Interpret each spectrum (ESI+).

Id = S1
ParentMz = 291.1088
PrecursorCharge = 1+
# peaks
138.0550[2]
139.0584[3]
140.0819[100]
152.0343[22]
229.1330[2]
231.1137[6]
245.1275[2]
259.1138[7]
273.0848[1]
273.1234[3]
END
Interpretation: Tentative composition C13H15N4O4+. Retention time: 2.0 min.
Annotated peaks: m/z 140.0819 C6H10N3O+; m/z 152.0343 C7H6NO3+

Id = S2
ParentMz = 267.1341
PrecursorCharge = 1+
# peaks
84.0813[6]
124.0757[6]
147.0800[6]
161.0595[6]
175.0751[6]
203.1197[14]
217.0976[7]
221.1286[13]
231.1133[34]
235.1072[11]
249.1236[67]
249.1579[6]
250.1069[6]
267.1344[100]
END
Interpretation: Likely formula C13H18N2O4 ([M+H]+, ion C13H19N2O4+). Retention time: 2.0 min.
Annotated peaks: m/z 84.0813 C5H10N+; m/z 124.0757 C7H10NO+; m/z 147.0800 C10H11O+; m/z 161.0595 C10H9O2+; m/z 175.0751 C11H11O2+ (loss of C2H8N2O2); m/z 217.0976 C12H13N2O2+ (loss of CH6O2); m/z 221.1286 C12H17N2O2+ (loss of CH2O2); m/z 231.1133 C13H15N2O2+ (loss of 2 H2O); m/z 249.1236 C13H17N2O3+ (loss of H2O); m/z 267.1344 C13H19N2O4+ (precursor)

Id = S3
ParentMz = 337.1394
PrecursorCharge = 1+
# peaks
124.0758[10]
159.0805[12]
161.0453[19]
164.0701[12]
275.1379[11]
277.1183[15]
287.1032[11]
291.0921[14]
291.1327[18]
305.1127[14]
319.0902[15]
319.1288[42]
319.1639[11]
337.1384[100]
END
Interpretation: Likely formula C16H20N2O6 ([M+H]+, ion C16H21N2O6+). Retention time: 2.0 min.
Annotated peaks: m/z 124.0758 C7H10NO+; m/z 159.0805 C11H11O+; m/z 161.0453 C6H9O5+; m/z 164.0701 C9H10NO2+; m/z 277.1183 C14H17N2O4+ (loss of C2H4O2); m/z 287.1032 C15H15N2O4+ (loss of CH6O2); m/z 319.1288 C16H19N2O5+ (loss of H2O); m/z 337.1384 C16H21N2O6+ (precursor)

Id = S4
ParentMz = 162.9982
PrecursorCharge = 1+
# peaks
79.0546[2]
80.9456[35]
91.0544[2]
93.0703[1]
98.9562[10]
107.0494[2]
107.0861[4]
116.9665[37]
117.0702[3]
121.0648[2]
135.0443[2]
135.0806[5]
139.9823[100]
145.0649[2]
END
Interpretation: Likely inorganic or metal-containing ion. This scan alone may not settle the call. Retention time: 2.0 min.

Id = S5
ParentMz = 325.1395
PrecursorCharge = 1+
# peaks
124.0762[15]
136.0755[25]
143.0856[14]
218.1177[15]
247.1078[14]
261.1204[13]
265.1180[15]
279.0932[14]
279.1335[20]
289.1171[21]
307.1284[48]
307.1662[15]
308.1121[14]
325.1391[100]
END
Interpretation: Composition C15H21N2O6+; not identified further. Retention time: 2.0 min.
Annotated peaks: m/z 124.0762 C7H10NO+; m/z 136.0755 C8H10NO+; m/z 143.0856 C11H11+; m/z 218.1177 C13H16NO2+; m/z 247.1078 C13H15N2O3+ (loss of C2H6O3); m/z 325.1391 C15H21N2O6+ (precursor)

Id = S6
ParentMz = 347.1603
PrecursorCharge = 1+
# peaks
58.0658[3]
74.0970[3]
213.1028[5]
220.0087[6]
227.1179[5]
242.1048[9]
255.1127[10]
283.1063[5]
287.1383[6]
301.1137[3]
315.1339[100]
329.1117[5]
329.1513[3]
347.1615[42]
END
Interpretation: Tentatively COc1cc(-c2nc3c(n2O)C(=O)CC(C)(C)C3)cc(OC)c1OC or a related isomer (C18H22N2O5, [M+H]+). Retention time: 2.0 min.
Annotated peaks: m/z 213.1028 C13H13N2O+; m/z 227.1179 C14H15N2O+; m/z 255.1127 C15H15N2O2+ (loss of C3H8O3); m/z 315.1339 C17H19N2O4+ (loss of CH4O); m/z 347.1615 C18H23N2O5+ (precursor)

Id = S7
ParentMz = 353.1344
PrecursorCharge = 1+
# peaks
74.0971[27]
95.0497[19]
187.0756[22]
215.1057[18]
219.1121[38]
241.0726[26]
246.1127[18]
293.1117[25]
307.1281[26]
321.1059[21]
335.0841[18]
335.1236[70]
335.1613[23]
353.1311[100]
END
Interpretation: Tentative composition C16H21N2O7+. This scan alone may not settle the call. Retention time: 2.0 min.
Annotated peaks: m/z 74.0971 C4H12N+; m/z 95.0497 C6H7O+; m/z 187.0756 C12H11O2+; m/z 246.1127 C14H16NO3+; m/z 335.1236 C16H19N2O6+ (loss of H2O); m/z 353.1311 C16H21N2O7+ (precursor)

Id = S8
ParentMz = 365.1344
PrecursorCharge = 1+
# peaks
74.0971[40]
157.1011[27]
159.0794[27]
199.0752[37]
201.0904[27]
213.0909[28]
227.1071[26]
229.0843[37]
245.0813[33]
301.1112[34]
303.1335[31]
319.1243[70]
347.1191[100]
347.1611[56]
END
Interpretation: Small ions: 74.0971 C4H12N+. No confident formula. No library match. Retention time: 2.0 min.

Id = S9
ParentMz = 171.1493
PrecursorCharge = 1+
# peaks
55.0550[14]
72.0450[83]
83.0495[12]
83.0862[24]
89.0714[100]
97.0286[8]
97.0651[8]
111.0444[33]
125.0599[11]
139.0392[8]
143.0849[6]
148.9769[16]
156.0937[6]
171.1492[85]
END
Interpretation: [M+H]+ of C9H18N2O; best candidate, uncertain: 3-Cyclohexyl-1,1-dimethylurea, CN(C)C(=O)NC1CCCCC1. Retention time: 2.0 min.
Annotated peaks: m/z 55.0550 C4H7+; m/z 72.0450 C3H6NO+ (loss of C6H13N); m/z 83.0495 C5H7O+ (loss of C4H12N2); m/z 83.0862 C6H11+ (loss of C3H8N2O); m/z 89.0714 C3H9N2O+ (loss of C6H10); m/z 97.0651 C6H9O+ (loss of C3H10N2); m/z 171.1492 C9H19N2O+ (precursor)
Chance of each structure for C9H18N2O [M+H]+: 3-Cyclohexyl-1,1-dimethylurea, CN(C)C(=O)NC1CCCCC1: 0.61; not listed: 0.39

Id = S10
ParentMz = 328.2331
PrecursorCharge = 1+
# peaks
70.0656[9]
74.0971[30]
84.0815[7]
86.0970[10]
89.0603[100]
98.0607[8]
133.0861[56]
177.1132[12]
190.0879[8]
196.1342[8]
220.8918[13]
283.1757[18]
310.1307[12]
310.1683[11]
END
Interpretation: Tentative composition C14H34NO7+. Retention time: 2.1 min.
Annotated peaks: m/z 89.0603 C4H9O2+; m/z 133.0861 C6H13O3+; m/z 177.1132 C8H17O4+; m/z 196.1342 C11H18NO2+; m/z 283.1757 C12H27O7+ (loss of C2H7N)

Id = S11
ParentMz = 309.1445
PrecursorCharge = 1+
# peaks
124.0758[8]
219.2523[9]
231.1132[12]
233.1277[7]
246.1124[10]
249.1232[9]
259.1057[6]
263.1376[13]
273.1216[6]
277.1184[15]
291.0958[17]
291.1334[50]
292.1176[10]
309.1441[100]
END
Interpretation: Tentative composition C15H21N2O5+. Retention time: 2.1 min.

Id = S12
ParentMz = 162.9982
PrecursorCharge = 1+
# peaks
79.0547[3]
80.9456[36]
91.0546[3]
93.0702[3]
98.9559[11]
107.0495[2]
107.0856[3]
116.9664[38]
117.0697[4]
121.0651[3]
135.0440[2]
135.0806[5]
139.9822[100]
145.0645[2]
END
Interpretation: Likely inorganic or metal-containing ion. This scan alone may not settle the call. Retention time: 2.1 min.

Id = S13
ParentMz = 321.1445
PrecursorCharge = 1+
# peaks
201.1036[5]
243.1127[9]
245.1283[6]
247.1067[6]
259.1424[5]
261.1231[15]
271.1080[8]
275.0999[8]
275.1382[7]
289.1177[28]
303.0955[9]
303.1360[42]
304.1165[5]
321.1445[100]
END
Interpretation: Composition C16H21N2O5+; not identified further. Retention time: 2.1 min.

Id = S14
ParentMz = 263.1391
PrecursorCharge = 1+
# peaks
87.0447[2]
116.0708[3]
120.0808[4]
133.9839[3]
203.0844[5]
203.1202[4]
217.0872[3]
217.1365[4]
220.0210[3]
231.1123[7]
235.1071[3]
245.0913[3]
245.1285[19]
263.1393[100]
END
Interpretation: Composition C14H19N2O3+; not identified further. Retention time: 2.1 min.

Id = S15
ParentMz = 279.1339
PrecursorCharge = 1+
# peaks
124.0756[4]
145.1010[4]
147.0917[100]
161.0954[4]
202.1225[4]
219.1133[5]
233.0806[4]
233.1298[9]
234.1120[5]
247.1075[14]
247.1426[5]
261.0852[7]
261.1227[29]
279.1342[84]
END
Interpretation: Likely formula C14H18N2O4 ([M+H]+, ion C14H19N2O4+). Retention time: 2.1 min.
Annotated peaks: m/z 145.1010 C11H13+; m/z 147.0917 C9H11N2+; m/z 202.1225 C13H16NO+ (loss of CH3NO3); m/z 219.1133 C12H15N2O2+ (loss of C2H4O2); m/z 233.0806 C13H13O4+ (loss of CH6N2); m/z 233.1298 C13H17N2O2+ (loss of CH2O2); m/z 247.1075 C13H15N2O3+ (loss of CH4O); m/z 279.1342 C14H19N2O4+ (precursor)
Chance of each structure for C14H18N2O4 [M+H]+: alpha-ribazole, Cc1cc2ncn(C3OC(CO)C(O)C3O)c2cc1C: 0.12; not listed: 0.88

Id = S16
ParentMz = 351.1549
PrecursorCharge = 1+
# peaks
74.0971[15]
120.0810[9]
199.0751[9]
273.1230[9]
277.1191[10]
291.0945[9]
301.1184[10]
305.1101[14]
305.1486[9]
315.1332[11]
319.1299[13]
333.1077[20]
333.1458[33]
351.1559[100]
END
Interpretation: Likely formula C17H22N2O6 ([M+H]+, ion C17H23N2O6+). Retention time: 2.1 min.
Annotated peaks: m/z 74.0971 C4H12N+; m/z 120.0810 C8H10N+; m/z 199.0751 C13H11O2+; m/z 277.1191 C14H17N2O4+ (loss of C3H6O2); m/z 301.1184 C16H17N2O4+ (loss of CH6O2); m/z 319.1299 C16H19N2O5+ (loss of CH4O); m/z 333.1458 C17H21N2O5+ (loss of H2O); m/z 351.1559 C17H23N2O6+ (precursor)

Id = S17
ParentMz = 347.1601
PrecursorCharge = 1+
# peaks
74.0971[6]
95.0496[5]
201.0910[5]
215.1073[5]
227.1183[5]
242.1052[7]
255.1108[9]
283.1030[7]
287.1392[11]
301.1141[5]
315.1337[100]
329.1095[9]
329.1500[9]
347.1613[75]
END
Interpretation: Likely formula C18H22N2O5 ([M+H]+, ion C18H23N2O5+). Retention time: 2.1 min.

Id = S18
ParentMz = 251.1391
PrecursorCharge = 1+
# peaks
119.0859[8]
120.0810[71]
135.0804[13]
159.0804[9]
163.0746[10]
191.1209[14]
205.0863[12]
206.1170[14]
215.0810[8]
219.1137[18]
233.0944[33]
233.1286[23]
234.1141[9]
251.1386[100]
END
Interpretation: Likely formula C13H18N2O3 ([M+H]+, ion C13H19N2O3+). Retention time: 2.1 min.
Annotated peaks: m/z 119.0859 C9H11+; m/z 120.0810 C8H10N+; m/z 135.0804 C9H11O+; m/z 159.0804 C11H11O+ (loss of C2H8N2O2); m/z 205.0863 C12H13O3+ (loss of CH6N2); m/z 219.1137 C12H15N2O2+ (loss of CH4O); m/z 233.1286 C13H17N2O2+ (loss of H2O); m/z 251.1386 C13H19N2O3+ (precursor)

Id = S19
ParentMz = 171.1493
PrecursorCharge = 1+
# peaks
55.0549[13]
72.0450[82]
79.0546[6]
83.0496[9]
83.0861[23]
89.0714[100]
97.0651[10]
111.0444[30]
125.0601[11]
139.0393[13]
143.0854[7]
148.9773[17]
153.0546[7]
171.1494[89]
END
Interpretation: Likely formula C9H18N2O ([M+H]+, ion C9H19N2O+). This scan alone may not settle the call. Retention time: 2.1 min.
Annotated peaks: m/z 55.0549 C4H7+; m/z 72.0450 C3H6NO+ (loss of C6H13N); m/z 79.0546 C6H7+ (loss of C3H12N2O); m/z 83.0496 C5H7O+ (loss of C4H12N2); m/z 83.0861 C6H11+ (loss of C3H8N2O); m/z 89.0714 C3H9N2O+ (loss of C6H10); m/z 97.0651 C6H9O+ (loss of C3H10N2); m/z 171.1494 C9H19N2O+ (precursor)
Chance of each structure for C9H18N2O [M+H]+: 3-Cyclohexyl-1,1-dimethylurea, CN(C)C(=O)NC1CCCCC1: 0.12; not listed: 0.88

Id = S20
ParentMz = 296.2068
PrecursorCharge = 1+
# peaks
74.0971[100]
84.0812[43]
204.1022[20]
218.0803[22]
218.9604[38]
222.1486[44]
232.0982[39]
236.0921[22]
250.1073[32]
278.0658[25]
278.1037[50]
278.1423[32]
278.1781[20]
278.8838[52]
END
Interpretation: Small ions: 84.0812 C5H10N+. No confident formula. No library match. Retention time: 2.2 min.

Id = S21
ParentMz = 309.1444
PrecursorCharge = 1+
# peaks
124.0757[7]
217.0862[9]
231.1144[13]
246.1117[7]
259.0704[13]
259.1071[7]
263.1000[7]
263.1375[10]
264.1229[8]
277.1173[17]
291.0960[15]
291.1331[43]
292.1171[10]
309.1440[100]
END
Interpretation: Composition C15H21N2O5+; not identified further. This scan alone may not settle the call. Retention time: 2.2 min.

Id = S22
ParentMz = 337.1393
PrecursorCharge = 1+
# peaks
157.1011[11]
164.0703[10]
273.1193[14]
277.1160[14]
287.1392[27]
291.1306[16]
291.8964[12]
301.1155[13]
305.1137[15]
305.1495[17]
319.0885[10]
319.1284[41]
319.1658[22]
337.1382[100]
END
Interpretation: Tentative composition C16H21N2O6+. Retention time: 2.2 min.

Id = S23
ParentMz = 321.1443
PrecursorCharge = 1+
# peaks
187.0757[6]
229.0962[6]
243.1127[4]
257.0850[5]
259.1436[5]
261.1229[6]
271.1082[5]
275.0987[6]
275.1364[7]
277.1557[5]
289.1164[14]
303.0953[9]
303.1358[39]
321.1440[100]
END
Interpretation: Likely formula C16H20N2O5 ([M+H]+, ion C16H21N2O5+). Retention time: 2.2 min.

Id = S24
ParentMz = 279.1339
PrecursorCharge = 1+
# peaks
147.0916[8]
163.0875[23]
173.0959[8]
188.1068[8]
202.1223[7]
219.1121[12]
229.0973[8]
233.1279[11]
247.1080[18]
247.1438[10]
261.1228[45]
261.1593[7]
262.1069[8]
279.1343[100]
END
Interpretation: Tentative composition C14H19N2O4+. Retention time: 2.2 min.
Annotated peaks: m/z 147.0916 C9H11N2+; m/z 163.0875 C9H11N2O+; m/z 173.0959 C12H13O+; m/z 188.1068 C12H14NO+ (loss of C2H5NO3); m/z 202.1223 C13H16NO+ (loss of CH3NO3); m/z 229.0973 C13H13N2O2+ (loss of CH6O2); m/z 247.1080 C13H15N2O3+ (loss of CH4O); m/z 279.1343 C14H19N2O4+ (precursor)

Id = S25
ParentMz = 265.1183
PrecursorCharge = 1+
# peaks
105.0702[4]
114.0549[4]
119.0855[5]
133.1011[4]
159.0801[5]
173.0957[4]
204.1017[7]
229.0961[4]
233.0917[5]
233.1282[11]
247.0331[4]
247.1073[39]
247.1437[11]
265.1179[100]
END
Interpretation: Likely formula C13H16N2O4 ([M+H]+, ion C13H17N2O4+). Retention time: 2.2 min.

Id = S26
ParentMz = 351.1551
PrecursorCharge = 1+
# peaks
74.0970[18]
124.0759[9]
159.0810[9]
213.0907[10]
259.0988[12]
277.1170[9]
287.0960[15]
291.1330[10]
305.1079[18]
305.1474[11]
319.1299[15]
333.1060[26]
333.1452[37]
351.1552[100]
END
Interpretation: Likely formula C17H22N2O6 ([M+H]+, ion C17H23N2O6+). This scan alone may not settle the call. Retention time: 2.2 min.
Annotated peaks: m/z 74.0970 C4H12N+; m/z 124.0759 C7H10NO+; m/z 159.0810 C11H11O+; m/z 213.0907 C14H13O2+; m/z 319.1299 C16H19N2O5+ (loss of CH4O); m/z 333.1452 C17H21N2O5+ (loss of H2O); m/z 351.1552 C17H23N2O6+ (precursor)

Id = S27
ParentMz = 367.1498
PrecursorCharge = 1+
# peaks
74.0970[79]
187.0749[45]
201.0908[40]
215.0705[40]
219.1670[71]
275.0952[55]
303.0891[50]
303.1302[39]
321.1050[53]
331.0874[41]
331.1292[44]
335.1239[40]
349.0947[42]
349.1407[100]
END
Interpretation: Tentative composition C17H23N2O7+. This scan alone may not settle the call. Retention time: 2.2 min.
Annotated peaks: m/z 74.0970 C4H12N+; m/z 187.0749 C12H11O2+; m/z 201.0908 C13H13O2+; m/z 215.0705 C13H11O3+; m/z 331.1292 C17H19N2O5+ (loss of 2 H2O); m/z 335.1239 C16H19N2O6+ (loss of CH4O); m/z 349.1407 C17H21N2O6+ (loss of H2O)

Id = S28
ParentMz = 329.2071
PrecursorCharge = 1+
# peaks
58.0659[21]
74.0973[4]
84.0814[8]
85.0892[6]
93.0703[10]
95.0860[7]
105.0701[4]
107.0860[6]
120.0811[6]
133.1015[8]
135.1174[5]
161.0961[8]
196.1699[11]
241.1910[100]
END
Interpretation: Tentative composition C16H29N2O5+. Another ion of the same compound would help confirm this. Retention time: 2.2 min.
Annotated peaks: m/z 58.0659 C3H8N+; m/z 74.0973 C4H12N+; m/z 84.0814 C5H10N+; m/z 93.0703 C7H9+; m/z 95.0860 C7H11+; m/z 105.0701 C8H9+; m/z 107.0860 C8H11+; m/z 120.0811 C8H10N+; m/z 133.1015 C10H13+; m/z 135.1174 C10H15+; m/z 161.0961 C11H13O+; m/z 196.1699 C12H22NO+; m/z 241.1910 C13H25N2O2+ (loss of C3H4O3)

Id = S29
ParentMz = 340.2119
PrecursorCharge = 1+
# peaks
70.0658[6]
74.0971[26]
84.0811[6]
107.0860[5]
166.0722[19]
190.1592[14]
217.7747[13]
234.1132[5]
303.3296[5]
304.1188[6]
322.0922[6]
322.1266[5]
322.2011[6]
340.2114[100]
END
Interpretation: Likely formula C18H29NO5 ([M+H]+, ion C18H30NO5+). Retention time: 2.2 min.
Annotated peaks: m/z 70.0658 C4H8N+; m/z 74.0971 C4H12N+; m/z 84.0811 C5H10N+; m/z 107.0860 C8H11+; m/z 166.0722 C5H12NO5+; m/z 190.1592 C13H20N+; m/z 322.2011 C18H28NO4+ (loss of H2O); m/z 340.2114 C18H30NO5+ (precursor)

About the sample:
Source given for the study: environmental samples
Mass spectrometer: Q Exactive HF
Study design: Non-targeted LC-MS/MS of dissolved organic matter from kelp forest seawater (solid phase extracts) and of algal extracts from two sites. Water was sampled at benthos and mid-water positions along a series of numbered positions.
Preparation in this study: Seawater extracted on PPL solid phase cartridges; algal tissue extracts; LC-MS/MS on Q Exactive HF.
Sample metadata: water position: Benthos; extract: PPL solid phase extraction; material: seawater dissolved organic matter; setting: kelp forest site 1
Title: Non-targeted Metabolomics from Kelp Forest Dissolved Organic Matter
